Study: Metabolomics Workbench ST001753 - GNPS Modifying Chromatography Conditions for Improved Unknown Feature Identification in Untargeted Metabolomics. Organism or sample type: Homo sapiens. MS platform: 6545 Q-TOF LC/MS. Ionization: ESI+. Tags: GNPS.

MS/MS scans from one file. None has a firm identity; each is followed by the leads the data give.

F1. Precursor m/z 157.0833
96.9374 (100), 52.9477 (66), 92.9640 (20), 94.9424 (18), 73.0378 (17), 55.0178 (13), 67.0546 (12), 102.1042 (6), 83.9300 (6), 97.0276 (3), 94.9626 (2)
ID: Likely inorganic or metal-containing ion.

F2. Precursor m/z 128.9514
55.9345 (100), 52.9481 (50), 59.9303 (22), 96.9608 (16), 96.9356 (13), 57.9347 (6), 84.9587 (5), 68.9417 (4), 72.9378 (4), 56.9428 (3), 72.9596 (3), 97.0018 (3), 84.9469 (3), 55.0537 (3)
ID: Likely inorganic or metal-containing ion.

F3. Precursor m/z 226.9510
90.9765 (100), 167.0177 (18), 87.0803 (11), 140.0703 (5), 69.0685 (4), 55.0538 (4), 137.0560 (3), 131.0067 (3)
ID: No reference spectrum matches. No formula scored well.

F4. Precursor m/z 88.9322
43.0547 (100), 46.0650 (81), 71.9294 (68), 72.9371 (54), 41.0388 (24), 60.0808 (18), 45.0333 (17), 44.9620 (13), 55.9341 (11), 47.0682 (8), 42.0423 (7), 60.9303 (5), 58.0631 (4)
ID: Reads as iron adduct ion (FeHO2+).

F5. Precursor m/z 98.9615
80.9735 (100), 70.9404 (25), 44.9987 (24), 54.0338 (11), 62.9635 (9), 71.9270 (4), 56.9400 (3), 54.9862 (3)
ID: Likely inorganic or metal-containing ion.

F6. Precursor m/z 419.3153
85.1010 (100, C6H13+), 71.0856 (81, C5H11+), 149.0217 (80), 57.0696 (39, C4H9+), 43.0544 (24, C3H7+), 333.8881 (12), 58.0717 (10), 327.9991 (9), 269.7931 (8), 326.7907 (8), 373.2267 (7), 176.0477 (7), 402.2235 (6), 220.9329 (6)
ID: Ion formula probably C26H43O4+. This spectrum alone may not be enough to confirm it.
Ranked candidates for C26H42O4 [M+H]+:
  Diisononyl phthalate, CC(C)CCCCCCOC(=O)c1ccccc1C(=O)OCCCCCCC(C)C, p=0.22
  Maxacalcitol, C=C1C(=CC=C2CCCC3(C)C2CCC3C(C)OCCC(C)(C)O)CC(O)CC1O, p=0.17
  Bis(3,5,5-trimethylhexyl) phthalate, CC(CCOC(=O)c1ccccc1C(=O)OCCC(C)CC(C)(C)C)CC(C)(C)C, p=0.06
  Dinonyl phthalate, CCCCCCCCCOC(=O)c1ccccc1C(=O)OCCCCCCCCC, p=0.05
  CC(C)CCCCCCCOC(=O)c1ccccc1C(=O)OCCCCCC(C)C, p=0.03
  none of these, p=0.47

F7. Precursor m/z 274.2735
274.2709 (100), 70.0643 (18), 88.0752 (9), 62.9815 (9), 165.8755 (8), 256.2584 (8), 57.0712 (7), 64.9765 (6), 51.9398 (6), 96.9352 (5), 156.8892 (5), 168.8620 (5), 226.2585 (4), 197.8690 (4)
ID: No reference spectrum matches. No formula scored well. By mass alone: 88.0752 C4H10NO+, 70.0643 C4H8N+. Commonly read as 70.0643 (proline immonium), though other structures fit.

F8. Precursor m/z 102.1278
58.0652 (100, C3H8N+ (loss of C3H8)), 102.1269 (62, precursor), 74.0966 (59, C4H12N+ (loss of C2H4)), 46.0657 (56, C2H8N+ (loss of C4H8)), 72.0809 (24, C4H10N+ (loss of C2H6)), 41.0390 (12, C3H5+ (loss of C3H11N)), 44.0495 (7, C2H6N+ (loss of C4H10)), 57.0703 (5, C4H9+ (loss of C2H7N)), 73.9366 (4), 73.0888 (3), 71.9240 (2)
ID: [M+H]+ of C6H15N, probably Triethylamine, CCN(CC)CC.
Ranked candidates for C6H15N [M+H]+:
  Triethylamine, CCN(CC)CC, p=0.80
  none of these, p=0.20

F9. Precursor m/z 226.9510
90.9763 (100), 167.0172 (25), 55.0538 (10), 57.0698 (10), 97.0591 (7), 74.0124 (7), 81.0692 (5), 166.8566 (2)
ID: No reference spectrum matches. No formula scored well.

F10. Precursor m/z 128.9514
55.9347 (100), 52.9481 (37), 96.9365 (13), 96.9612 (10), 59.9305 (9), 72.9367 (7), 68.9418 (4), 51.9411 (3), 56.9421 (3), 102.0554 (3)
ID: Likely inorganic or metal-containing ion.

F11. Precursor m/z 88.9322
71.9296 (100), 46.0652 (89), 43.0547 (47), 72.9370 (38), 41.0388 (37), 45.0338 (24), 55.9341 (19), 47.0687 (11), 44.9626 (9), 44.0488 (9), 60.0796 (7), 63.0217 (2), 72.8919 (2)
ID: Reads as iron adduct ion (FeHO2+).

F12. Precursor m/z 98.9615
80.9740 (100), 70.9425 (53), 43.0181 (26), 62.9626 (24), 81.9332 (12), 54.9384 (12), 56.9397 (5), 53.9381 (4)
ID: Likely inorganic or metal-containing ion.

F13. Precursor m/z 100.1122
58.0294 (100), 44.0498 (95, C2H6N+ (loss of C4H8)), 71.9289 (62), 72.0813 (60, C4H10N+ (loss of C2H4)), 55.0546 (58, C4H7+ (loss of C2H7N)), 100.1137 (33), 83.0857 (27, C6H11+ (loss of NH3)), 69.0338 (25), 41.0389 (22, C3H5+ (loss of C3H9N)), 72.9364 (19), 71.0489 (15), 45.0327 (14), 55.9342 (8), 57.0575 (6)
ID: Ion C6H14N+, likely [M+H]+ of C6H13N; structure open.
Ranked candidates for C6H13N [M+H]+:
  CC1CCCCN1, p=0.13
  Cyclohexylamine, NC1CCCCC1, p=0.06
  2,5-dimethylpyrrolidine, CC1CCC(C)N1, p=0.03
  none of these, p=0.78

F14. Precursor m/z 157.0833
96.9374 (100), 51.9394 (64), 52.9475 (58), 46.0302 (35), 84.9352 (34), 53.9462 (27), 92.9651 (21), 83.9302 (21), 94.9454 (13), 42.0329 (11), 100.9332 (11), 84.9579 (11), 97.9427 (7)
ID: Likely inorganic or metal-containing ion.

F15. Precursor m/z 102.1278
58.0649 (100, C3H8N+ (loss of C3H8)), 102.1266 (81, precursor), 46.0653 (74, C2H8N+ (loss of C4H8)), 74.0962 (50, C4H12N+ (loss of C2H4)), 72.0809 (24, C4H10N+ (loss of C2H6)), 44.0500 (23, C2H6N+ (loss of C4H10)), 57.0694 (6, C4H9+ (loss of C2H7N)), 72.9367 (4), 56.9356 (4), 84.9379 (3), 56.0507 (3), 57.9352 (2), 87.0681 (2), 73.9409 (2)
ID: [M+H]+ of C6H15N, probably Triethylamine, CCN(CC)CC.
Ranked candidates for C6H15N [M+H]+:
  Triethylamine, CCN(CC)CC, p=0.80
  none of these, p=0.20

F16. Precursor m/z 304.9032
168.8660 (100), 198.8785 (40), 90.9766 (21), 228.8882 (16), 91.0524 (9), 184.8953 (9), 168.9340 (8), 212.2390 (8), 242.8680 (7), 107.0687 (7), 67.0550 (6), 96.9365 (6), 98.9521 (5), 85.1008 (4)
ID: Likely inorganic or metal-containing ion.

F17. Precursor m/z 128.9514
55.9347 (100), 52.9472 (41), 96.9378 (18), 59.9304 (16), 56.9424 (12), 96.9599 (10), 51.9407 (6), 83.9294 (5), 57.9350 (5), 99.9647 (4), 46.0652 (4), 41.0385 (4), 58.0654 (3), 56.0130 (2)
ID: Likely inorganic or metal-containing ion.

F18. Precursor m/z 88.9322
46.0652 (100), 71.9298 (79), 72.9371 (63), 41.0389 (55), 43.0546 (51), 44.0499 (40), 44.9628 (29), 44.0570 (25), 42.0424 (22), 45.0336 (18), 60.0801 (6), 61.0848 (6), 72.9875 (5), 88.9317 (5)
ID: Reads as iron adduct ion (FeHO2+).

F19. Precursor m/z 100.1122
44.0502 (100, C2H6N+ (loss of C4H8)), 55.0545 (68, C4H7+ (loss of C2H7N)), 100.1117 (51, precursor), 72.0809 (42, C4H10N+ (loss of C2H4)), 58.0288 (33), 72.9365 (33), 71.9294 (32), 69.0324 (10), 98.0589 (9), 80.0582 (8), 71.9509 (7), 41.0383 (6, C3H5+ (loss of C3H9N)), 65.0375 (5), 56.0486 (4, C3H6N+ (loss of C3H8))
ID: Ion formula probably C6H14N+. This spectrum alone may not be enough to confirm it.
Ranked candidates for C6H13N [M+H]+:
  CC1CCCCN1, p=0.09
  Cyclohexylamine, NC1CCCCC1, p=0.05
  none of these, p=0.86

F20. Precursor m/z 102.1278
58.0654 (100, C3H8N+ (loss of C3H8)), 102.1276 (59, precursor), 74.0965 (53, C4H12N+ (loss of C2H4)), 46.0657 (49, C2H8N+ (loss of C4H8)), 72.0804 (25, C4H10N+ (loss of C2H6)), 44.0499 (17, C2H6N+ (loss of C4H10)), 57.0701 (9, C4H9+ (loss of C2H7N)), 41.0388 (8, C3H5+ (loss of C3H11N)), 87.0684 (6), 46.0295 (5), 43.0546 (4), 59.0732 (4), 57.9340 (3), 73.9329 (3)
ID: [M+H]+ of C6H15N, probably Triethylamine, CCN(CC)CC.
Ranked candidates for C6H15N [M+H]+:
  Triethylamine, CCN(CC)CC, p=0.80
  none of these, p=0.20

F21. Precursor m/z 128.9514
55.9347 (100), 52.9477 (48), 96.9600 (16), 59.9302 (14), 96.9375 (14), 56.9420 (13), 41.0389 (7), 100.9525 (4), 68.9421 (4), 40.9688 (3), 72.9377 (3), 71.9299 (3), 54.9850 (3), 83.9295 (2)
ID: Likely inorganic or metal-containing ion.

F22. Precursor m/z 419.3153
149.0219 (100), 71.0852 (96, C5H11+), 57.0699 (70, C4H9+), 85.1012 (29, C6H13+), 43.0551 (9, C3H7+), 108.0433 (9), 165.9136 (5), 293.1686 (4), 60.0809 (4), 355.8202 (4), 332.2188 (3), 326.7987 (3), 79.0550 (3), 209.0303 (3)
ID: Ion formula probably C26H43O4+. This spectrum alone may not be enough to confirm it.

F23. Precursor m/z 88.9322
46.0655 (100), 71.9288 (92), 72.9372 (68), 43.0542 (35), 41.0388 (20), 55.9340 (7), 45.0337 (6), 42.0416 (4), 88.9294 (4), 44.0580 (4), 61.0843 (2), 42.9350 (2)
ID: Reads as iron adduct ion (FeHO2+).

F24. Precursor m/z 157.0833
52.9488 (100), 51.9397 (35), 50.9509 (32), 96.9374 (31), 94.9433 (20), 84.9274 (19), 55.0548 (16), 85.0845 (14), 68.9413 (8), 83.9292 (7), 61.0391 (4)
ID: Likely inorganic or metal-containing ion.

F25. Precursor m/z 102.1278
58.0653 (100, C3H8N+ (loss of C3H8)), 102.1276 (60, precursor), 74.0964 (43, C4H12N+ (loss of C2H4)), 46.0655 (41, C2H8N+ (loss of C4H8)), 72.0810 (12, C4H10N+ (loss of C2H6)), 44.0496 (8, C2H6N+ (loss of C4H10)), 57.0705 (6, C4H9+ (loss of C2H7N)), 45.0336 (4), 59.0727 (3), 87.0681 (3), 46.0283 (3), 85.9409 (3), 57.0448 (2)
ID: [M+H]+ of C6H15N, probably Triethylamine, CCN(CC)CC.
Ranked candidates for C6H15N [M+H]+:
  Triethylamine, CCN(CC)CC, p=0.80
  none of these, p=0.20

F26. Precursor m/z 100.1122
44.0497 (100, C2H6N+ (loss of C4H8)), 58.0291 (62), 55.0541 (52, C4H7+ (loss of C2H7N)), 100.1115 (43, precursor), 71.9296 (28), 55.9354 (22), 69.0329 (20), 41.0382 (18, C3H5+ (loss of C3H9N)), 72.9372 (12), 72.0796 (11), 98.0587 (7), 82.0638 (7), 57.9351 (6), 46.0283 (4)
ID: Ion formula probably C6H14N+. This spectrum alone may not be enough to confirm it.
Ranked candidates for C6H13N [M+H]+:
  CC1CCCCN1, p=0.09
  Cyclohexylamine, NC1CCCCC1, p=0.05
  none of these, p=0.86

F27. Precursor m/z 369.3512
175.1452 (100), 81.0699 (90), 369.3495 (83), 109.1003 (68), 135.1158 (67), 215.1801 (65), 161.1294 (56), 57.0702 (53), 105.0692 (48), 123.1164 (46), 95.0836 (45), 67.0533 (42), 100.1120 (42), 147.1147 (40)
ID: Ion formula C27H45+; adduct and structure open.

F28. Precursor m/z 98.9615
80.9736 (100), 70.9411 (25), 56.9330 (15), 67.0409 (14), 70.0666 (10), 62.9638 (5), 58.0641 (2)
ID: Likely inorganic or metal-containing ion.

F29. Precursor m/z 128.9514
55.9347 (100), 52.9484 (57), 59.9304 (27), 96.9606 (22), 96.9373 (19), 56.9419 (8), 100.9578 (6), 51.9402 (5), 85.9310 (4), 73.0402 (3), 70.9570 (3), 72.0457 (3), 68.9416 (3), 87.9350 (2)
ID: Likely inorganic or metal-containing ion.
